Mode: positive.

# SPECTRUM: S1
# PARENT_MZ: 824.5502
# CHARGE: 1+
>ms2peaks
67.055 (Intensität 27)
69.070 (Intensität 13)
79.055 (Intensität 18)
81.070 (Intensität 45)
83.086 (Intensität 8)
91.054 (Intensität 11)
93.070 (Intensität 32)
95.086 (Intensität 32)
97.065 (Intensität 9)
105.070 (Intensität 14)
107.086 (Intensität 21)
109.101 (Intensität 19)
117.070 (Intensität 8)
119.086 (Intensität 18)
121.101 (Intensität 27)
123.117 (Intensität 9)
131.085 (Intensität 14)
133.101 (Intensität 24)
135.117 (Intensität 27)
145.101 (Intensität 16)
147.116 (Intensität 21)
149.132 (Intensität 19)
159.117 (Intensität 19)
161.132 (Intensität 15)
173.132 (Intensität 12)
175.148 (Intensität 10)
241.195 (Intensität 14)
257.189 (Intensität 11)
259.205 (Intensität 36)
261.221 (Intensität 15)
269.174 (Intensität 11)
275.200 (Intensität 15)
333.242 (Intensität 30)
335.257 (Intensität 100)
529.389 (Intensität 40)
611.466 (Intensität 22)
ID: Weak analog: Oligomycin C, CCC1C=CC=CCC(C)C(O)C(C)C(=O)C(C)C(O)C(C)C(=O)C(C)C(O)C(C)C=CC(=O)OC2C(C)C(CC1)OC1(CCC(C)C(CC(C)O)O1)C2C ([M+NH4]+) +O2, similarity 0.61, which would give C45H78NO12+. Small ions: 173.132 C13H17+, 161.132 C12H17+, 159.117 C12H15+, 149.132 C11H17+, 147.116 C11H15+, 145.101 C11H13+, 135.117 C10H15+, 133.101 C10H13+, 131.085 C10H11+, 123.117 C9H15+, 121.101 C9H13+, 119.086 C9H11+, 117.070 C9H9+, 109.101 C8H13+, 107.086 C8H11+, 105.070 C8H9+, 97.065 C6H9O+, 95.086 C7H11+, 93.070 C7H9+, 91.054 C7H7+, 83.086 C6H11+, 81.070 C6H9+, 79.055 C6H7+, 69.070 C5H9+, 67.055 C5H7+. Eluted at 8.5 min.

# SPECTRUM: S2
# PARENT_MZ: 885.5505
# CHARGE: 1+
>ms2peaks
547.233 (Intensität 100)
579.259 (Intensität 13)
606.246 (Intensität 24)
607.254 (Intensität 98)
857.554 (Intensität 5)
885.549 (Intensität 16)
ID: Tentatively Pheophytin-b, C=Cc1c(C)c2cc3nc(c4c5[nH]c(cc6nc(cc1[nH]2)C(C=O)=C6CC)c(C)c5C(=O)C4C(=O)OC)C(CCC(=O)OCC=C(C)CCCC(C)CCCC(C)CCCC(C)C)C3C or a related isomer (C55H72N4O6, [M+H]+). Class: Tetrapyrroles and derivatives. Estimated probability 0.67. Eluted at 8.4 min.
Possible structures for C55H72N4O6 [M+H]+ (probability): Pheophytin-b, C=Cc1c(C)c2cc3nc(c4c5[nH]c(cc6nc(cc1[nH]2)C(C=O)=C6CC)c(C)c5C(=O)C4C(=O)OC)C(CCC(=O)OCC=C(C)CCCC(C)CCCC(C)CCCC(C)C)C3C, p=0.67; none of these, p=0.33
Fragment ions: 547.233 = C33H31N4O4+; 579.259 = C34H35N4O5+; 606.246 = C35H34N4O6+•; 607.254 = C35H35N4O6+; 857.554 = C54H73N4O5+; 885.549 = C55H73N4O6+ precursor

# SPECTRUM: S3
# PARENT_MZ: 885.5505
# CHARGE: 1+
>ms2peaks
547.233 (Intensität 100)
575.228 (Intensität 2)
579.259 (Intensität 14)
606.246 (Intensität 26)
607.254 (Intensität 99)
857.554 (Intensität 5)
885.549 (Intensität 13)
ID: Tentatively Pheophytin-b, C=Cc1c(C)c2cc3nc(c4c5[nH]c(cc6nc(cc1[nH]2)C(C=O)=C6CC)c(C)c5C(=O)C4C(=O)OC)C(CCC(=O)OCC=C(C)CCCC(C)CCCC(C)CCCC(C)C)C3C or a related isomer (C55H72N4O6, [M+H]+). Class: Tetrapyrroles and derivatives. Estimated probability 0.67. Eluted at 8.5 min.
Possible structures for C55H72N4O6 [M+H]+ (probability): Pheophytin-b, C=Cc1c(C)c2cc3nc(c4c5[nH]c(cc6nc(cc1[nH]2)C(C=O)=C6CC)c(C)c5C(=O)C4C(=O)OC)C(CCC(=O)OCC=C(C)CCCC(C)CCCC(C)CCCC(C)C)C3C, p=0.67; none of these, p=0.33
Fragment ions: 547.233 = C33H31N4O4+; 579.259 = C34H35N4O5+; 606.246 = C35H34N4O6+•; 607.254 = C35H35N4O6+; 857.554 = C54H73N4O5+; 885.549 = C55H73N4O6+ precursor

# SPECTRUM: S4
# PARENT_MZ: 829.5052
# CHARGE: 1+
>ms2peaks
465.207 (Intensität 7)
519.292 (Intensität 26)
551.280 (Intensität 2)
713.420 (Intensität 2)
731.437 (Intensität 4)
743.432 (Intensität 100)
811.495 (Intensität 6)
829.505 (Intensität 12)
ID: Ion formula probably C42H73N2O14+. Another ion of the same compound would help confirm this. Estimated probability 0.58. Eluted at 8.5 min.
Fragment ions: 465.207 = C19H33N2O11+; 519.292 = C24H43N2O10+; 743.432 = C37H63N2O13+; 811.495 = C42H71N2O13+; 829.505 = C42H73N2O14+ precursor

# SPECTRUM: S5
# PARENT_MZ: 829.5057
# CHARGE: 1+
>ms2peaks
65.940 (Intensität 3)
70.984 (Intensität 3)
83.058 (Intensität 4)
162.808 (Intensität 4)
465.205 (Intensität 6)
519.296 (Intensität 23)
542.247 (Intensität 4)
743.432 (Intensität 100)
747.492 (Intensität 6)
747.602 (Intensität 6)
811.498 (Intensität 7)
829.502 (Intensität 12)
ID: Ion formula probably C42H73N2O14+. Another ion of the same compound would help confirm this. Estimated probability 0.52. Eluted at 8.5 min.
Fragment ions: 519.296 = C29H43O8+; 743.432 = C37H63N2O13+; 811.498 = C42H71N2O13+; 829.502 = C42H73N2O14+ precursor

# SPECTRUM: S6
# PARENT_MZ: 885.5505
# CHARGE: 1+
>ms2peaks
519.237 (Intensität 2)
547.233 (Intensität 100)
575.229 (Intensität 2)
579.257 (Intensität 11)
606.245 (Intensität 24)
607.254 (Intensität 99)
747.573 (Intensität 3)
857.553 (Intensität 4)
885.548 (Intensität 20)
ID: Tentatively Pheophytin-b, C=Cc1c(C)c2cc3nc(c4c5[nH]c(cc6nc(cc1[nH]2)C(C=O)=C6CC)c(C)c5C(=O)C4C(=O)OC)C(CCC(=O)OCC=C(C)CCCC(C)CCCC(C)CCCC(C)C)C3C or a related isomer (C55H72N4O6, [M+H]+). Class: Tetrapyrroles and derivatives. Estimated probability 0.67. Eluted at 8.5 min.
Possible structures for C55H72N4O6 [M+H]+ (probability): Pheophytin-b, C=Cc1c(C)c2cc3nc(c4c5[nH]c(cc6nc(cc1[nH]2)C(C=O)=C6CC)c(C)c5C(=O)C4C(=O)OC)C(CCC(=O)OCC=C(C)CCCC(C)CCCC(C)CCCC(C)C)C3C, p=0.67; none of these, p=0.33
Fragment ions: 547.233 = C33H31N4O4+; 579.257 = C34H35N4O5+; 606.245 = C35H34N4O6+•; 607.254 = C35H35N4O6+; 885.548 = C55H73N4O6+ precursor

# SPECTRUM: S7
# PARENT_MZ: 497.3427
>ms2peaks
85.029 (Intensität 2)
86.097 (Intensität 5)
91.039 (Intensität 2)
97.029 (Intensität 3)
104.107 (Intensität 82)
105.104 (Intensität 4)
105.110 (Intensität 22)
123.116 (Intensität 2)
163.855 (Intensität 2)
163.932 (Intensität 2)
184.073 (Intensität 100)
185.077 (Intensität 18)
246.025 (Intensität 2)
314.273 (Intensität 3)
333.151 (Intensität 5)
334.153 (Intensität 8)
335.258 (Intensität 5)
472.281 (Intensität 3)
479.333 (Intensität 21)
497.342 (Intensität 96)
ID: Ion formula C24H51NO7P+; adduct and structure open. Class: Glycerophospholipids. What was isolated is the M+1 isotope of that ion. Estimated probability 0.98. Eluted at 8.5 min.

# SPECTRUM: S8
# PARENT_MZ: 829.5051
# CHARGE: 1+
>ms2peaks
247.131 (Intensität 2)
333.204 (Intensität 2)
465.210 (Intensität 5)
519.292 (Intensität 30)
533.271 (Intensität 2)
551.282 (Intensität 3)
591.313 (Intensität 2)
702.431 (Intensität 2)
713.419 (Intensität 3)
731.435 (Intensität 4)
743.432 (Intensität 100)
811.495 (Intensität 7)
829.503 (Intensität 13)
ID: Ion formula probably C42H73N2O14+. Another ion of the same compound would help confirm this. Estimated probability 0.57. Eluted at 8.4 min.
Fragment ions: 519.292 = C24H43N2O10+; 743.432 = C37H63N2O13+; 811.495 = C42H71N2O13+; 829.503 = C42H73N2O14+ precursor

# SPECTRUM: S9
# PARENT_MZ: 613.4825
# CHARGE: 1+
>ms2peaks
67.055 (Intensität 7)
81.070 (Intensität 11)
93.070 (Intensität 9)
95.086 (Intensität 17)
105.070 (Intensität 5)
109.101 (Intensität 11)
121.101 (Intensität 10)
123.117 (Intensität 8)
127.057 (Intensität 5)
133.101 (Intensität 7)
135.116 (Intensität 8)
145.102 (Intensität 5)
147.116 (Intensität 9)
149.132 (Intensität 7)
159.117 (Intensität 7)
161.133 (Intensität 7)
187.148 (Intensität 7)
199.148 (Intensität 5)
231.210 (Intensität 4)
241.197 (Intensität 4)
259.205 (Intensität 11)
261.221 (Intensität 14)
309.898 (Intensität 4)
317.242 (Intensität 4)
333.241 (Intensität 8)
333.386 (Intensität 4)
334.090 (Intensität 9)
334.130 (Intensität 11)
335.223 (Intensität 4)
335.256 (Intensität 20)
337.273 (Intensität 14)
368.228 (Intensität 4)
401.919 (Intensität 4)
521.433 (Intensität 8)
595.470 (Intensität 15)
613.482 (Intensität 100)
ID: Ion formula C39H65O5+; adduct and structure open. Class: Glycerolipids. Estimated probability 1.00. Eluted at 8.5 min.
Fragment ions: 67.055 = C5H7+; 81.070 = C6H9+; 93.070 = C7H9+; 95.086 = C7H11+; 105.070 = C8H9+; 109.101 = C8H13+; 121.101 = C9H13+; 123.117 = C9H15+; 133.101 = C10H13+; 135.116 = C10H15+; 145.102 = C11H13+; 147.116 = C11H15+; 149.132 = C11H17+; 159.117 = C12H15+; 161.133 = C12H17+; 187.148 = C14H19+; 199.148 = C15H19+; 231.210 = C17H27+; 259.205 = C18H27O+; 261.221 = C18H29O+; 333.241 = C21H33O3+; 335.223 = C20H31O4+; 337.273 = C21H37O3+; 521.433 = C36H57O2+; 595.470 = C39H63O4+; 613.482 = C39H65O5+ precursor

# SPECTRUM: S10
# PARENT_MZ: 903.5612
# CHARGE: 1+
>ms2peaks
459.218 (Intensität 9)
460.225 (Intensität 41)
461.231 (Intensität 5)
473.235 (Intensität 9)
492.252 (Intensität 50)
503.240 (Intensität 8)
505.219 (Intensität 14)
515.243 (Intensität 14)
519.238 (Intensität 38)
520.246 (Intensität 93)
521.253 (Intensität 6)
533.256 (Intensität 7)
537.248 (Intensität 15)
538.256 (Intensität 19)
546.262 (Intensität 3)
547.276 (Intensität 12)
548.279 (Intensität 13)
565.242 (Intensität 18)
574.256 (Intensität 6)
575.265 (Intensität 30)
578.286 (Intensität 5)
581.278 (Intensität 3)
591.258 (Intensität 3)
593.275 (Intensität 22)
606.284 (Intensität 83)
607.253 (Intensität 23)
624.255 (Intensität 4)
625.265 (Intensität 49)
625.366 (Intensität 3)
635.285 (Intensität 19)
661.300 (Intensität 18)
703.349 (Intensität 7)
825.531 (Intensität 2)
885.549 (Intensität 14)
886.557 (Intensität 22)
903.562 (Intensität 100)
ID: Tentatively C=Cc1c(C)c2cc3nc(c4c5nc(cc6[nH]c(cc1[nH]2)c(C)c6CC)C(C)=C5C(=O)OC4(O)C(=O)OC)C(CCC(=O)OCC=C(C)CCCC(C)CCCC(C)CCCC(C)C)C3C or a related isomer (C55H74N4O7, [M+H]+). A better scan would help confirm this. Estimated probability 0.57. Eluted at 8.5 min.
Possible structures for C55H74N4O7 [M+H]+ (probability): C=Cc1c(C)c2cc3nc(c4c5nc(cc6[nH]c(cc1[nH]2)c(C)c6CC)C(C)=C5C(=O)OC4(O)C(=O)OC)C(CCC(=O)OCC=C(C)CCCC(C)CCCC(C)CCCC(C)C)C3C, p=0.57; none of these, p=0.43
Fragment ions: 505.219 = C30H33O7+; 537.248 = C32H33N4O4+; 538.256 = C29H36N3O7+; 548.279 = C36H38NO4+; 565.242 = C33H33N4O5+; 575.265 = C35H35N4O4+; 578.286 = C32H40N3O7+; 593.275 = C35H37N4O5+; 606.284 = C38H40NO6+; 607.253 = C35H35N4O6+; 625.265 = C35H37N4O7+; 635.285 = C37H39N4O6+; 661.300 = C39H41N4O6+; 703.349 = C42H47N4O6+; 885.549 = C55H73N4O6+; 886.557 = C55H74N4O6+•; 903.562 = C55H75N4O7+ precursor

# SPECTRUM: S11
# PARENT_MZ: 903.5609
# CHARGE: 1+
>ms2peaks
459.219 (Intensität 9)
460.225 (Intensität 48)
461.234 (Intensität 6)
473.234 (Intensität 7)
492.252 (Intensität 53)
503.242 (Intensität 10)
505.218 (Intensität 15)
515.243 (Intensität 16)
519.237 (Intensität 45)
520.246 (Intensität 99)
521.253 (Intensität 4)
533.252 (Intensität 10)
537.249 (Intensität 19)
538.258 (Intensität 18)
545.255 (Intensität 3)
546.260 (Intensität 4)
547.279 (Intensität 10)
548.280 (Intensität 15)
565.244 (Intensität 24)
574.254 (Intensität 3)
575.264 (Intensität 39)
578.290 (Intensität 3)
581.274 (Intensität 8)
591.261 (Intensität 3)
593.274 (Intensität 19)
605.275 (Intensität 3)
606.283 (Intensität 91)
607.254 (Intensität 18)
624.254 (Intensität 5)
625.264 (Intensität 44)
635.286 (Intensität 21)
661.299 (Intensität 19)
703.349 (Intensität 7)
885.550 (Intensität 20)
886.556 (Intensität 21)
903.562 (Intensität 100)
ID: Tentatively C=Cc1c(C)c2cc3nc(c4c5nc(cc6[nH]c(cc1[nH]2)c(C)c6CC)C(C)=C5C(=O)OC4(O)C(=O)OC)C(CCC(=O)OCC=C(C)CCCC(C)CCCC(C)CCCC(C)C)C3C or a related isomer (C55H74N4O7, [M+H]+). A better scan would help confirm this. Estimated probability 0.57. Eluted at 8.4 min.
Possible structures for C55H74N4O7 [M+H]+ (probability): C=Cc1c(C)c2cc3nc(c4c5nc(cc6[nH]c(cc1[nH]2)c(C)c6CC)C(C)=C5C(=O)OC4(O)C(=O)OC)C(CCC(=O)OCC=C(C)CCCC(C)CCCC(C)CCCC(C)C)C3C, p=0.57; none of these, p=0.43
Fragment ions: 492.252 = C33H34NO3+; 505.218 = C28H31N3O6+•; 533.252 = C32H37O7+; 537.249 = C32H33N4O4+; 538.258 = C34H36NO5+; 547.279 = C32H39N2O6+; 548.280 = C36H38NO4+; 565.244 = C33H33N4O5+; 575.264 = C35H35N4O4+; 581.274 = C34H37N4O5+; 593.274 = C35H37N4O5+; 606.283 = C38H40NO6+; 607.254 = C35H35N4O6+; 625.264 = C35H37N4O7+; 635.286 = C37H39N4O6+; 661.299 = C39H41N4O6+; 703.349 = C42H47N4O6+; 885.550 = C55H73N4O6+; 886.556 = C55H74N4O6+•; 903.562 = C55H75N4O7+ precursor

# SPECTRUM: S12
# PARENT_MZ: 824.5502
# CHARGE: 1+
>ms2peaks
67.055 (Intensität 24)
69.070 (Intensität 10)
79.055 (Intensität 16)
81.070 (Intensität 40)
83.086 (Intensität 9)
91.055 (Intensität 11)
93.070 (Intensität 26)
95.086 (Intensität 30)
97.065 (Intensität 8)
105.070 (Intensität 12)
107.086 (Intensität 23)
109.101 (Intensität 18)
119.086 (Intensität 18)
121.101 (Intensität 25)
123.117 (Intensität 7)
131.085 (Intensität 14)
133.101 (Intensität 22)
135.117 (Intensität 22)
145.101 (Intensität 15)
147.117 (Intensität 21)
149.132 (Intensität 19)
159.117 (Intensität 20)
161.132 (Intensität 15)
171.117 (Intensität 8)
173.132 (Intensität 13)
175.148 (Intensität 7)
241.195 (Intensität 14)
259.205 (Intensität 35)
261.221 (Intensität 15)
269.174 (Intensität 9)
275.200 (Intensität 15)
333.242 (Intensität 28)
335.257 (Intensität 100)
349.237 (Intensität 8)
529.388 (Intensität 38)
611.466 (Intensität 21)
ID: Small ions: 173.132 C13H17+, 171.117 C13H15+, 161.132 C12H17+, 159.117 C12H15+, 149.132 C11H17+, 147.117 C11H15+, 145.101 C11H13+, 135.117 C10H15+, 133.101 C10H13+, 131.085 C10H11+, 123.117 C9H15+, 121.101 C9H13+, 119.086 C9H11+, 109.101 C8H13+, 107.086 C8H11+, 105.070 C8H9+, 97.065 C6H9O+, 95.086 C7H11+, 93.070 C7H9+, 91.055 C7H7+, 83.086 C6H11+, 81.070 C6H9+, 79.055 C6H7+, 69.070 C5H9+, 67.055 C5H7+. Eluted at 8.4 min.

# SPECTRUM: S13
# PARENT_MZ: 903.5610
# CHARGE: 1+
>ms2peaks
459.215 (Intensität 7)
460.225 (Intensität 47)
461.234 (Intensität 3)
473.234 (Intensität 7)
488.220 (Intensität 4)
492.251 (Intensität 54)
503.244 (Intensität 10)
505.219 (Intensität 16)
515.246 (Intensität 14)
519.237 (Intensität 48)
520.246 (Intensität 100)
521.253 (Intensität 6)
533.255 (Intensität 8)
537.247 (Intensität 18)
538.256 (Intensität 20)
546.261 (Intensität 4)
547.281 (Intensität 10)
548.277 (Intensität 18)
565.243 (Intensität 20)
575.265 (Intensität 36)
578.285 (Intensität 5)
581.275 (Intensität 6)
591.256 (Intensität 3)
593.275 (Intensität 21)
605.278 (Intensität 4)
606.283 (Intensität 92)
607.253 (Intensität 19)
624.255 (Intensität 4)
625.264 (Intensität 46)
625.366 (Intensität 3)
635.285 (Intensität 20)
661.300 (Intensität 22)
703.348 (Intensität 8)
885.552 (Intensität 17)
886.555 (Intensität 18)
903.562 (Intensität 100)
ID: Tentatively C=Cc1c(C)c2cc3nc(c4c5nc(cc6[nH]c(cc1[nH]2)c(C)c6CC)C(C)=C5C(=O)OC4(O)C(=O)OC)C(CCC(=O)OCC=C(C)CCCC(C)CCCC(C)CCCC(C)C)C3C or a related isomer (C55H74N4O7, [M+H]+). A better scan would help confirm this. Estimated probability 0.57. Eluted at 8.4 min.
Possible structures for C55H74N4O7 [M+H]+ (probability): C=Cc1c(C)c2cc3nc(c4c5nc(cc6[nH]c(cc1[nH]2)c(C)c6CC)C(C)=C5C(=O)OC4(O)C(=O)OC)C(CCC(=O)OCC=C(C)CCCC(C)CCCC(C)CCCC(C)C)C3C, p=0.57; none of these, p=0.43
Fragment ions: 505.219 = C28H31N3O6+•; 538.256 = C29H36N3O7+; 565.243 = C33H33N4O5+; 575.265 = C35H35N4O4+; 578.285 = C32H40N3O7+; 581.275 = C34H37N4O5+; 593.275 = C35H37N4O5+; 606.283 = C38H40NO6+; 607.253 = C35H35N4O6+; 625.264 = C35H37N4O7+; 635.285 = C37H39N4O6+; 661.300 = C39H41N4O6+; 703.348 = C42H47N4O6+; 885.552 = C55H73N4O6+; 903.562 = C55H75N4O7+ precursor

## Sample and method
Species: Acer saccharum
MS platform: Orbitrap Fusion
Study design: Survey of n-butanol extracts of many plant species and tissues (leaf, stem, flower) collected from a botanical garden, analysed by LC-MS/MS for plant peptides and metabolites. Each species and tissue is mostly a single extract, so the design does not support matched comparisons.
Setting: botanical garden, adult live plants
Material: leaf
Dataset: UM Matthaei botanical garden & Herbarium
